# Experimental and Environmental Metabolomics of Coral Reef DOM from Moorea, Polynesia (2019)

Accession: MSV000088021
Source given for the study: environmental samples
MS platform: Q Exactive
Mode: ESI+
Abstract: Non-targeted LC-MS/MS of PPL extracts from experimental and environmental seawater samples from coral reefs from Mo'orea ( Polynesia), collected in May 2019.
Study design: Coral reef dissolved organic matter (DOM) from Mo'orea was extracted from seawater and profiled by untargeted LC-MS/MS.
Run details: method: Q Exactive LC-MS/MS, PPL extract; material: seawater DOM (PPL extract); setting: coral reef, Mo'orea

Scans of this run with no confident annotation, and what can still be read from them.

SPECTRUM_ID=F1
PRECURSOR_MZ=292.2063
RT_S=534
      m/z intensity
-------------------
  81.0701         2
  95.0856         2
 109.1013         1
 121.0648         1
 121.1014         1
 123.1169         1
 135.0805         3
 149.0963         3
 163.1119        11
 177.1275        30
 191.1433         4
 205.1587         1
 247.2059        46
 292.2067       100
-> Best ion formula, uncertain: C21H26N+. The call may need more than this one scan.

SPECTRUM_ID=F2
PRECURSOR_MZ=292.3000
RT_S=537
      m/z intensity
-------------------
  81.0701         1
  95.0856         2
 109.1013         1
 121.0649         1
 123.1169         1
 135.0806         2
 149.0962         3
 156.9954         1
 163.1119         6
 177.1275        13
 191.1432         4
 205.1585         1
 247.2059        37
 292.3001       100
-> Formula: undetermined. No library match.

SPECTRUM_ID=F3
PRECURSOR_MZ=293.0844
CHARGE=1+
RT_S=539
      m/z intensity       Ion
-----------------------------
  94.0414         3
 109.0285        15 C6H5O2+
 111.0442        14 C6H7O2+
 121.0397        13
 156.9956       100 C6H5O3S+
 163.1119         5 C11H15O+
 164.1153         6
 199.0425         3
 247.2059         2
 248.2094        16
 251.0375        29 C12H11O4S+ (C3H6 lost)
 275.1644         2
 293.0846        56 precursor
-> [M+H]+ of C15H16O4S; best candidate, uncertain: 4-((4-Isopropoxyphenyl)sulfonyl)phenol, CC(C)Oc1ccc(S(=O)(=O)c2ccc(O)cc2)cc1. Class: Benzene and substituted derivatives. (p = 0.53).
Candidates for C15H16O4S [M+H]+, with the chance of each: 4-((4-Isopropoxyphenyl)sulfonyl)phenol, CC(C)Oc1ccc(S(=O)(=O)c2ccc(O)cc2)cc1 0.53; other 0.47

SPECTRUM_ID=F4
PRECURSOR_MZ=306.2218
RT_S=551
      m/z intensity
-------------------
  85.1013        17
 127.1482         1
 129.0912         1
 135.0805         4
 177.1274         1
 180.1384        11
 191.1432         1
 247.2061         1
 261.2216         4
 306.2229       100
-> Fragments with one fitting formula: 127.1482 C9H19+, 85.1013 C6H13+. Formula: undetermined. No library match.

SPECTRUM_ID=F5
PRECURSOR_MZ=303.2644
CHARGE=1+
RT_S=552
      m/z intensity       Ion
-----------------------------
  81.0701         3
  83.0857         2
  95.0856         3
 107.0856         3
 121.1012         3
 163.1483         8 C12H19+
 173.1327         4
 180.1749        10
 181.1588         4
 198.1854         2
 208.1698         5 C13H22NO+ (C3H13NO2 lost)
 226.1804       100 C13H24NO2+ (C3H11NO lost)
 258.2067        18 C14H28NO3+ (C2H7N lost)
 259.1907        11
-> Best ion formula, uncertain: C16H35N2O3+. (p = 0.60)

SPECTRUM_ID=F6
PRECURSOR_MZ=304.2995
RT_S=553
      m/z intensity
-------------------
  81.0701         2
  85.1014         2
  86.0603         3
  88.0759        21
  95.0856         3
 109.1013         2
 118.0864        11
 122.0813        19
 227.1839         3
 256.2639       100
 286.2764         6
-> Fragments with one fitting formula: 88.0759 C4H10NO+. Formula: undetermined. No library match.

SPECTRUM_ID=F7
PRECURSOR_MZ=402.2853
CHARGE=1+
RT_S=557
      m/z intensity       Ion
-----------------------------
 158.1178         3
 172.1333        10 C9H18NO2+
 230.1390        10 C11H20NO4+
 286.2016       100 C15H28NO4+
 402.2850        34 precursor
-> Best ion formula, uncertain: C21H40NO6+. (p = 0.79)

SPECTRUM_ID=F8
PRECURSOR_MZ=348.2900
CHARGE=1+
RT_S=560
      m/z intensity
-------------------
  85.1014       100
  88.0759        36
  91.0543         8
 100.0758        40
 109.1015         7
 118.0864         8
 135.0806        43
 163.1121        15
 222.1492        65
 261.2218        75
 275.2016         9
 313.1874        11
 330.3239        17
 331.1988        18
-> Ranked ion formulas (unconfirmed): C22H38NO2+, score 0.76. If right, neutral C22H37NO2, [M+H]+. If C22H38NO2+: fragment formulas: 275.2016 C18H27O2+, 261.2218 C18H29O+, 222.1492 C13H20NO2+, 163.1121 C11H15O+, 135.0806 C9H11O+, 118.0864 C5H12NO2+, 109.1015 C8H13+, 100.0758 C5H10NO+, 91.0543 C7H7+, 88.0759 C4H10NO+, 85.1014 C6H13+. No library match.

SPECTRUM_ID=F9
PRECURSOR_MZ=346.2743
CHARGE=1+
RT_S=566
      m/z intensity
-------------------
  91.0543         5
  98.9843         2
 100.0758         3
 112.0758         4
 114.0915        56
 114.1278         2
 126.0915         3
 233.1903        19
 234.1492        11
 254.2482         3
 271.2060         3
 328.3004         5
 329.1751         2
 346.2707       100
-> Ranked ion formulas (unconfirmed): C22H36NO2+, score 0.78. If right, neutral C22H35NO2, [M+H]+. If C22H36NO2+: main product ions: 271.2060 C19H27O+, 254.2482 C16H32NO+, 234.1492 C14H20NO2+, 233.1903 C16H25O+, 126.0915 C7H12NO+, 114.0915 C6H12NO+, 112.0758 C6H10NO+, 100.0758 C5H10NO+, 91.0543 C7H7+. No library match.

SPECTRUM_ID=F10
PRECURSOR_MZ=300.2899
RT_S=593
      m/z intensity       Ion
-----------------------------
  85.1014         9  C6H13+
 102.0551         2
 104.0707       100 C4H10NO2+
 255.1716         9
-> Ion C18H38NO2+, likely [M+H]+ of C18H37NO2; structure open. (p = 0.75)

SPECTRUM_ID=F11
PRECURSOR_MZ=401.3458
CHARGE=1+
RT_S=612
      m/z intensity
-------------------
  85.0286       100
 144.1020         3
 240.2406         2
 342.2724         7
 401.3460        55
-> Best ion formula, uncertain: C23H46NO4+. The selected precursor is its M+1 isotope peak. (p = 0.79)

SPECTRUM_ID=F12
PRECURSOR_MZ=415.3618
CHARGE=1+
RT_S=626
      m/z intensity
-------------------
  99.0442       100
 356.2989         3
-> Best ion formula, uncertain: C24H48NO4+. The selected precursor is its M+1 isotope peak. (p = 0.84)

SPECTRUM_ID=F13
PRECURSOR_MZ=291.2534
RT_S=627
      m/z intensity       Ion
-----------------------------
  83.0858         5  C6H11+
  85.1014        24  C6H13+
  89.0599       100
 107.0704         4 C4H11O3+
 133.0861        19
 151.0968        31 C6H15O4+
 161.0422         7
 163.0579         4
 175.0579        12
 177.0737         5
 189.0736        16
 203.0891        17
 217.1049        18
 231.1206        10
-> Tentatively 2-[2-(2-decoxyethoxy)ethoxy]ethanol, CCCCCCCCCCOCCOCCOCCO or a related isomer (C16H34O4, [M+H]+). Class: Organooxygen compounds. (p = 0.55).
Candidates for C16H34O4 [M+H]+, with the chance of each: 2-[2-(2-decoxyethoxy)ethoxy]ethanol, CCCCCCCCCCOCCOCCOCCO 0.55; 2-[2-[2-(8-methylnonoxy)ethoxy]ethoxy]ethanol, CC(C)CCCCCCCOCCOCCOCCO 0.07; 2-[2-[2-(3-methylnonoxy)ethoxy]ethoxy]ethanol, CCCCCCC(C)CCOCCOCCOCCO 0.03; 2-[2-[2-(7-methylnonoxy)ethoxy]ethoxy]ethanol, CCC(C)CCCCCCOCCOCCOCCO 0.03; other 0.32

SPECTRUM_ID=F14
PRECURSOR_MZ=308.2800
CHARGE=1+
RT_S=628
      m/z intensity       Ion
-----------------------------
  83.0858         2
  85.1014        24  C6H13+
  89.0599       100
 107.0704         5 C4H11O3+
 133.0861        31
 151.0967        76 C6H15O4+
 229.2165         3
 258.2303         5
 291.2535        25 C16H35O4+ (NH3 lost)
-> Tentatively 2-[2-(2-decoxyethoxy)ethoxy]ethanol, CCCCCCCCCCOCCOCCOCCO or a related isomer (C16H34O4, [M+NH4]+). Class: Organooxygen compounds. (p = 0.56).
Candidates for C16H34O4 [M+NH4]+, with the chance of each: 2-[2-(2-decoxyethoxy)ethoxy]ethanol, CCCCCCCCCCOCCOCCOCCO 0.56; 2-[2-[2-(8-methylnonoxy)ethoxy]ethoxy]ethanol, CC(C)CCCCCCCOCCOCCOCCO 0.11; other 0.33

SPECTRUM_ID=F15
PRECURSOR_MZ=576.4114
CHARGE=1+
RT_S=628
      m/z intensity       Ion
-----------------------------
  87.0443        15 C4H7O2+
  89.0599       100 C4H9O2+
 121.0649        34  C8H9O+
 133.0861        69 C6H13O3+
 147.0806        16 C10H11O+
 165.0913        24 C10H13O2+
 177.1126        19 C8H17O4+
 209.1175         9 C12H17O3+
 233.1904        32 C16H25O+
 277.2167        46 C18H29O2+
 321.2430         8
 447.2595        14 C22H39O9+
 559.3850        22 C30H55O9+ (NH3 lost)
 576.4112         7 precursor
-> [M+NH4]+ of C30H54O9; best candidate, uncertain: Anapoe-X-114, CC(C)(C)CC(C)(C)c1ccc(OCCOCCOCCOCCOCCOCCOCCOCCO)cc1. (p = 0.53).
Candidates for C30H54O9 [M+NH4]+, with the chance of each: Anapoe-X-114, CC(C)(C)CC(C)(C)c1ccc(OCCOCCOCCOCCOCCOCCOCCOCCO)cc1 0.53; CCCCCCCCc1ccc(OCCOCCOCCOCCOCCOCCOCCOCCO)cc1 0.11; other 0.36

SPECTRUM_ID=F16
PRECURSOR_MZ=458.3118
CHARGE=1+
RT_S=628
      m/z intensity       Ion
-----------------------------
  87.0442        75 C4H7O2+
  89.0598        23
 103.0391       100 C4H7O3+
 121.0649        55  C8H9O+
 131.0704        22 C6H11O3+
 135.0806        48 C9H11O+
 149.0963        21 C10H13O+
 165.0912        31 C10H13O2+
 177.0912        27 C11H13O2+
 179.1068        20 C11H15O2+
 197.1174        73 C11H17O3+
 209.1174        18 C12H17O3+
 265.1437        27
 329.1598        71 C16H25O7+
-> Ion C24H44NO7+, likely [M+NH4]+ of C24H40O7; structure open. (p = 0.83).
Candidates for C24H40O7 [M+NH4]+, with the chance of each: CC(C)(C)CC(C)(C)c1ccc(OCCOCCOCCOCCOCC(=O)O)cc1 (in silico) 0.12; CCCCCC(C)(C)c1ccc(OCCOCCOCCOCCOCC(=O)O)cc1 0.10; other 0.78

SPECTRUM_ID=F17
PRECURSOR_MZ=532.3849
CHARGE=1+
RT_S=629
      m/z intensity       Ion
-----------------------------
  87.0443        11 C4H7O2+
  89.0599       100
 121.0650        45  C8H9O+
 133.0861        73
 147.0807        16 C10H11O+
 165.0913        33 C10H13O2+
 177.1127        19
 209.1176        15 C12H17O3+
 233.1905        33 C16H25O+ from *CCOc1ccc(C(C)(C)CC(C)(C)C)cc1
 277.2168        43 C18H29O2+ from *CCOCCOc1ccc(C(C)(C)CC(C)(C)C)cc1
 321.2432        11
 403.2335        30 C20H35O8+ from *c1ccc(OCCOCCOCCOCCOCCOCCOCCO)cc1
 515.3587        32 C28H51O8+ (NH3 lost)
 532.3846         6 precursor
-> Likely CC(C)(C)CC(C)(C)c1ccc(OCCOCCOCCOCCOCCOCCOCCO)cc1 (C28H50O8, [M+NH4]+). Class: Benzene and substituted derivatives. (p = 0.74).
Candidates for C28H50O8 [M+NH4]+, with the chance of each: CC(C)(C)CC(C)(C)c1ccc(OCCOCCOCCOCCOCCOCCOCCO)cc1 0.74; other 0.26

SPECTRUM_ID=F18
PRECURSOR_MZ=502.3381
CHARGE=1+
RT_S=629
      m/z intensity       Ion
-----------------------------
  87.0443        53 C4H7O2+
  89.0599        18 C4H9O2+
 103.0391       100 C4H7O3+
 121.0650        32  C8H9O+
 131.0705        38 C6H11O3+
 133.0861        16 C6H13O3+
 135.0806        23 C9H11O+
 165.0913        29 C10H13O2+
 179.1069        17 C11H15O2+
 221.1175        14 C13H17O3+
 233.1905        14 C16H25O+
 241.1438        32 C13H21O4+
 277.2167        20 C18H29O2+
 373.1863        43 C18H29O8+
-> [M+NH4]+ of C26H44O8; best candidate, uncertain: CC(C)(C)CC(C)(C)c1ccc(OCCOCCOCCOCCOCCOCC(=O)O)cc1. (p = 0.59).
Candidates for C26H44O8 [M+NH4]+, with the chance of each: CC(C)(C)CC(C)(C)c1ccc(OCCOCCOCCOCCOCCOCC(=O)O)cc1 0.59; CCCCCCCCc1ccc(OCCOCCOCCOCCOCCOCC(=O)O)cc1 0.12; CCCCCC(C)(C)c1ccc(OCCOCCOCCOCCOCCOCC(=O)O)cc1 0.03; other 0.26

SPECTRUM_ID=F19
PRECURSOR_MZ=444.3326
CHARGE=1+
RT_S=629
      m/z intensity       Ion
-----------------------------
  89.0598        70
  93.0700         7   C7H9+
 121.0649        70  C8H9O+
 133.0860        54
 147.0805        11 C10H11O+
 165.0912        48 C10H13O2+
 177.1126         9
 199.0731         4
 209.1174        20 C12H17O3+
 227.1280         5 C12H19O4+
 233.1903        18 C16H25O+ from *CCOc1ccc(C(C)(C)CC(C)(C)C)cc1
 277.2166        19
 315.1806       100 C16H27O6+ from *c1ccc(OCCOCCOCCOCCOCCO)cc1
 427.3058        27 C24H43O6+ (NH3 lost)
-> Likely CC(C)(C)CC(C)(C)c1ccc(OCCOCCOCCOCCOCCO)cc1 (C24H42O6, [M+NH4]+). Class: Benzene and substituted derivatives. (p = 0.76).
Candidates for C24H42O6 [M+NH4]+, with the chance of each: CC(C)(C)CC(C)(C)c1ccc(OCCOCCOCCOCCOCCO)cc1 0.76; other 0.24

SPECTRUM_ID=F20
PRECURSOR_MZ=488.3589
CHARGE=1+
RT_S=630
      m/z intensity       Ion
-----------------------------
  87.0442         8 C4H7O2+
  89.0599       100
  93.0700         7   C7H9+
 121.0650        62  C8H9O+
 133.0861        72
 147.0806        15 C10H11O+
 165.0913        52 C10H13O2+
 177.1125        18
 209.1176        18 C12H17O3+
 233.1904        31 C16H25O+ from *CCOc1ccc(C(C)(C)CC(C)(C)C)cc1
 271.1544         6 C14H23O5+
 277.2167        44
 359.2070        76 C18H31O7+ from *c1ccc(OCCOCCOCCOCCOCCOCCO)cc1
 471.3325        40 C26H47O7+ (NH3 lost)
-> Likely CC(C)(C)CC(C)(C)c1ccc(OCCOCCOCCOCCOCCOCCO)cc1 (C26H46O7, [M+NH4]+). Class: Benzene and substituted derivatives. (p = 0.78).
Candidates for C26H46O7 [M+NH4]+, with the chance of each: CC(C)(C)CC(C)(C)c1ccc(OCCOCCOCCOCCOCCOCCO)cc1 0.78; other 0.22

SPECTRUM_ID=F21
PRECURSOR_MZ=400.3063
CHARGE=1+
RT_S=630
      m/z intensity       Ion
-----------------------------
  89.0599        36
  93.0700         6   C7H9+
 121.0649        56  C8H9O+
 133.0861        20
 147.0807         5 C10H11O+
 165.0912        38 C10H13O2+
 177.1125         5
 199.0732         4
 209.1175        10 C12H17O3+
 233.1903         6
 271.1544       100 C14H23O5+ from *c1ccc(OCCOCCOCCOCCO)cc1
 277.2167         5
 311.2951         4
 383.2798         9 C22H39O5+ (NH3 lost)
-> Likely Triton X-45(n=4), CC(C)(C)CC(C)(C)c1ccc(OCCOCCOCCOCCO)cc1 (C22H38O5, [M+NH4]+). Class: Benzene and substituted derivatives. (p = 0.79).
Candidates for C22H38O5 [M+NH4]+, with the chance of each: Triton X-45(n=4), CC(C)(C)CC(C)(C)c1ccc(OCCOCCOCCOCCO)cc1 0.79; other 0.21

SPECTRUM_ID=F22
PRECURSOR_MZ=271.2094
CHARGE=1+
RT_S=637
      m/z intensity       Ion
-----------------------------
  77.0058         5 C2H5OS+
  81.0701        10   C6H9+
  83.0857         8  C6H11+
  95.0856        13  C7H11+
  97.1013         7  C7H13+
 109.1013        11  C8H13+
 111.1169         4  C8H15+
 123.1169         7  C9H15+
 133.0683         3 C6H13OS+
 137.1326         4 C10H17+
 147.0839         3 C7H15OS+
 151.1483         2 C11H19+
 221.2267         3 C16H29+ (H2OS lost)
 271.2092       100 precursor
-> Ion C16H31OS+, likely [M+H]+ of C16H30OS; structure open. (p = 0.88)

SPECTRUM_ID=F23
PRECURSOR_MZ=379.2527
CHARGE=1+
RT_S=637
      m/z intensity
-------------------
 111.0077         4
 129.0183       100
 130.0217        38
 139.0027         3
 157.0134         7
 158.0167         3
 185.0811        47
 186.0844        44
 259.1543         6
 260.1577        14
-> [M+NH4]+ of C18H32O7; best candidate, uncertain: Tributyl citrate, CCCCOC(=O)CC(O)(CC(=O)OCCCC)C(=O)OCCCC. Class: Carboxylic acids and derivatives. The selected precursor is its M+1 isotope peak. (p = 0.68)

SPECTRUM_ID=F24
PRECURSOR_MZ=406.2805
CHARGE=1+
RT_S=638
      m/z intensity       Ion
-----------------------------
  81.0703         4
  95.0856         4  C7H11+
 109.1014         7  C8H13+
 111.0077         5 C5H3O3+
 117.0546         8 C5H9O3+
 129.0184       100 C5H5O4+
 137.0962        34 C9H13O+
 157.0135         5 C6H5O5+
 172.0881         4
 185.0811        80 C9H13O4+
 251.0070        40
 259.1544        31 C13H23O5+
 280.0197         7
 389.1117        26
-> Tentatively CCCCCCOC(=O)C(O)(CC(=O)OCCCC)CC(=O)OCCCC or a related isomer (C20H36O7, [M+NH4]+). Class: Carboxylic acids and derivatives. (p = 0.53).
Candidates for C20H36O7 [M+NH4]+, with the chance of each: CCCCCCOC(=O)C(O)(CC(=O)OCCCC)CC(=O)OCCCC 0.25; CCCCCCOC(=O)CC(O)(CC(=O)OCCCC)C(=O)OCCCC (in silico) 0.10; other 0.65

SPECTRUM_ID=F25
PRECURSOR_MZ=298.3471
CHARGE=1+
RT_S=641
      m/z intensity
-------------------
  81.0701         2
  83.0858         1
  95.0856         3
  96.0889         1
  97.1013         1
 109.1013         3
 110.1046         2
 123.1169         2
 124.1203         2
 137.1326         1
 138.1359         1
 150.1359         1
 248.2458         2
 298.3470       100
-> Best ion formula, uncertain: C20H44N+.

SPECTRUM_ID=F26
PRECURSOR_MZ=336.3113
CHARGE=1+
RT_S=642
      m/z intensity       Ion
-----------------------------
  83.0858         2
  85.1014        56  C6H13+
  89.0599        63
  97.1014         3
  99.1169         5  C7H15+
 107.0704         5 C4H11O3+
 133.0861        22
 151.0967       100 C6H15O4+
 171.1381         6 C10H19O2+
 203.1434         4
 259.2061        22
 295.2095        33
 318.2216         5
 319.2846        31 C18H39O4+ (NH3 lost)
-> [M+NH4]+ of C18H38O4; probably Triethylene Glycol Monododecyl Ether, CCCCCCCCCCCCOCCOCCOCCO or a near isomer. Class: Organooxygen compounds. (p = 0.71).
Candidates for C18H38O4 [M+NH4]+, with the chance of each: Triethylene Glycol Monododecyl Ether, CCCCCCCCCCCCOCCOCCOCCO 0.71; 2-[2-[2-(10-methylundecoxy)ethoxy]ethoxy]ethanol, CC(C)CCCCCCCCCOCCOCCOCCO 0.06; 2-[2-[2-(3-methylundecoxy)ethoxy]ethoxy]ethanol, CCCCCCCCC(C)CCOCCOCCOCCO 0.05; 2-[2-[2-(9-methylundecoxy)ethoxy]ethoxy]ethanol, CCC(C)CCCCCCCCOCCOCCOCCO 0.04; 2-[2-[2-(5-methylundecoxy)ethoxy]ethoxy]ethanol, CCCCCCC(C)CCCCOCCOCCOCCO 0.03; other 0.11

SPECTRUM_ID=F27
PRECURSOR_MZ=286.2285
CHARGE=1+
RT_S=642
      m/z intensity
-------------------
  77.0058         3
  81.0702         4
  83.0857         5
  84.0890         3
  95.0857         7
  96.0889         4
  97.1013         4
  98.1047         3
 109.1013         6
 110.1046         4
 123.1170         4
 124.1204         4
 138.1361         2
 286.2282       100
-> Best ion formula, uncertain: C17H33OS+. The selected precursor is its M+1 isotope peak. (p = 0.58)

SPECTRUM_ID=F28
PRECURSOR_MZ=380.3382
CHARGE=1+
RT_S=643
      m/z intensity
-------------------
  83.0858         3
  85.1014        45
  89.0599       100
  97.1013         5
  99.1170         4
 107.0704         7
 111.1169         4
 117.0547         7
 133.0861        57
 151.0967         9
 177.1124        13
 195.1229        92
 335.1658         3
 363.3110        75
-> Neutral losses: NH3 to 363.3110. Fragments with one fitting formula: 151.0967 C6H15O4+, 133.0861 C6H13O3+, 117.0547 C5H9O3+, 107.0704 C4H11O3+, 97.1013 C7H13+, 89.0599 C4H9O2+, 85.1014 C6H13+. Often a marker: 133.0861 (polyethylene glycol unit), 89.0599 (polyethylene glycol unit); isomers are possible. Formula: undetermined. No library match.

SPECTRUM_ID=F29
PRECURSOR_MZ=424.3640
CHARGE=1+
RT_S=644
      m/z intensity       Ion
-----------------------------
  81.0701        27   C6H9+
  84.0810        11
  85.1014        36  C6H13+
  89.0598       100
  95.0856         7  C7H11+
  97.1013         6  C7H13+
 123.1169        42  C9H15+
 133.0860        78
 140.1435        19
 151.0967         7 C6H15O4+
 177.1123        13
 195.1228         6 C8H19O5+
 239.1492        48 C10H23O6+
 407.3373        44 C22H47O6+ (NH3 lost)
-> [M+NH4]+ of C22H46O6; probably Laureth-5, CCCCCCCCCCCCOCCOCCOCCOCCOCCO or a near isomer. Class: Organooxygen compounds. (p = 0.79).
Candidates for C22H46O6 [M+NH4]+, with the chance of each: Laureth-5, CCCCCCCCCCCCOCCOCCOCCOCCOCCO 0.79; other 0.21
